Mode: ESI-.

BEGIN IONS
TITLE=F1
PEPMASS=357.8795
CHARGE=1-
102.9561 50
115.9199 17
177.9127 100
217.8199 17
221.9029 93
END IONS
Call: Likely inorganic or metal-containing ion. (p = 0.80). It comes off at 19.2 min. Energy setting: 25.

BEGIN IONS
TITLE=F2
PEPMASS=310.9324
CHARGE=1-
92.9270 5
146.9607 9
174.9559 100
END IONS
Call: Likely inorganic or metal-containing ion. (p = 0.80) The spectrum may be mixed. It comes off at 19.2 min. Energy setting: 25.

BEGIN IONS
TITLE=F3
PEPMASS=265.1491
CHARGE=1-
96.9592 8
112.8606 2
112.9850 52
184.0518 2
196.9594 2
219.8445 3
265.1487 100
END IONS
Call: Best ion formula, uncertain: C12H25O4S-. It comes off at 19.2 min. Energy setting: 25.

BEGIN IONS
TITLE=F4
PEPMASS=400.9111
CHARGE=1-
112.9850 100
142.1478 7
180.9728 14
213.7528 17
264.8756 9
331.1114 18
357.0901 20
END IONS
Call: Likely inorganic or metal-containing ion. (p = 0.80). It comes off at 19.2 min. Energy setting: 25.

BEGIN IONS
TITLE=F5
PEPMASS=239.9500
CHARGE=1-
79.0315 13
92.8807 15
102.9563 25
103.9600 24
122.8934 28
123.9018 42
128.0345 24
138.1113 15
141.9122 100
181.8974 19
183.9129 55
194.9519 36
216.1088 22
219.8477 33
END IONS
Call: Likely inorganic or metal-containing ion. (p = 0.80). It comes off at 19.2 min. Energy setting: 25.

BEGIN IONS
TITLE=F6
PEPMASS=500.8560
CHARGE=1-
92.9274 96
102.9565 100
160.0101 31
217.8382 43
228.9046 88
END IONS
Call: Likely inorganic or metal-containing ion. (p = 0.65). It comes off at 19.2 min. Energy setting: 25.

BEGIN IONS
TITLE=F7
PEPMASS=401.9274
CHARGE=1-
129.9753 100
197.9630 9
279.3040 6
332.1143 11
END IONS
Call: Likely inorganic or metal-containing ion. (p = 0.80). It comes off at 19.2 min. Energy setting: 25.

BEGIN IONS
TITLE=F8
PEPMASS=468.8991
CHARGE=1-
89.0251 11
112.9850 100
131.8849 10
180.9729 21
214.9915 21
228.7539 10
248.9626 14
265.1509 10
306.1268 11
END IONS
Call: Reads as salt cluster ion (C7H3O10F6Na3K-). (p = 0.67). It comes off at 19.2 min. Energy setting: 25.

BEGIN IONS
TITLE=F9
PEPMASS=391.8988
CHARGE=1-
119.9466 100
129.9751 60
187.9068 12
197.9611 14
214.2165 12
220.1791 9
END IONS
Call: Likely inorganic or metal-containing ion. A better scan would help confirm this. (p = 0.78). It comes off at 19.2 min. Energy setting: 25.

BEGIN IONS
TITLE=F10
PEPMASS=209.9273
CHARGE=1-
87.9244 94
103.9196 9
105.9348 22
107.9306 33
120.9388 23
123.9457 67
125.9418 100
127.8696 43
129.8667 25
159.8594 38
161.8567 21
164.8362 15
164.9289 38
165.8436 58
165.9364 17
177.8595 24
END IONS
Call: Likely inorganic or metal-containing ion. (p = 0.80). It comes off at 19.2 min. Energy setting: 25.

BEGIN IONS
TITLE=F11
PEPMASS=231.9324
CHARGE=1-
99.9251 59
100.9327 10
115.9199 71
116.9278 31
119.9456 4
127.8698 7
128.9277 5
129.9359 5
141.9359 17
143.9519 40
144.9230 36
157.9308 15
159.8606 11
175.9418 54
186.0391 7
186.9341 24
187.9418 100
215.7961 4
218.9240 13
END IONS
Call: Likely inorganic or metal-containing ion. (p = 0.80). It comes off at 19.2 min. Energy setting: 25.

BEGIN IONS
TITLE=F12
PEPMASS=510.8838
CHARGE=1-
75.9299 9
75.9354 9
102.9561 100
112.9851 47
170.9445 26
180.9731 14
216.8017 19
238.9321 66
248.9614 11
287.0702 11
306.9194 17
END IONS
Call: Likely inorganic or metal-containing ion. (p = 0.80). It comes off at 19.2 min. Energy setting: 25.

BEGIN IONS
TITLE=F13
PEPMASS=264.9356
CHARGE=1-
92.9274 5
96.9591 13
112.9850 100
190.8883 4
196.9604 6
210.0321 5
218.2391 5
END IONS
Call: Likely inorganic or metal-containing ion. A better scan would help confirm this. (p = 0.78) The spectrum may be mixed. It comes off at 19.2 min. Energy setting: 25.

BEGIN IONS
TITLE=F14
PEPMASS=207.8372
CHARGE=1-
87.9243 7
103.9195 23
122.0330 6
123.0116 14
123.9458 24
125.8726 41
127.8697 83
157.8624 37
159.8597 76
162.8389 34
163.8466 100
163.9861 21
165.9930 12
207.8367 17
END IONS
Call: Likely inorganic or metal-containing ion. (p = 0.80) The spectrum may be mixed. It comes off at 19.2 min. Energy setting: 25.

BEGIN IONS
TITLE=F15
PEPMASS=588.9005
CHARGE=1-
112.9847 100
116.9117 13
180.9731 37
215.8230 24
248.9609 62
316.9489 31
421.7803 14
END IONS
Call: Likely inorganic or metal-containing ion. (p = 0.80). It comes off at 19.2 min. Energy setting: 25.

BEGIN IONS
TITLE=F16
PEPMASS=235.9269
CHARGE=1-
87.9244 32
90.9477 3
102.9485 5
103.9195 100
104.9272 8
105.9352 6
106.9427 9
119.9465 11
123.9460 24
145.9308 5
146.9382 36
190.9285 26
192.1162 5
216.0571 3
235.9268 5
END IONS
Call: Likely inorganic or metal-containing ion. (p = 0.80). It comes off at 19.2 min. Energy setting: 25.

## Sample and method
Organism: Homo sapiens
Acquired on: ABI Sciex 6600 TripleTOF
Genotype: circLARP2 knockout
Material: Cultured cells
Strain: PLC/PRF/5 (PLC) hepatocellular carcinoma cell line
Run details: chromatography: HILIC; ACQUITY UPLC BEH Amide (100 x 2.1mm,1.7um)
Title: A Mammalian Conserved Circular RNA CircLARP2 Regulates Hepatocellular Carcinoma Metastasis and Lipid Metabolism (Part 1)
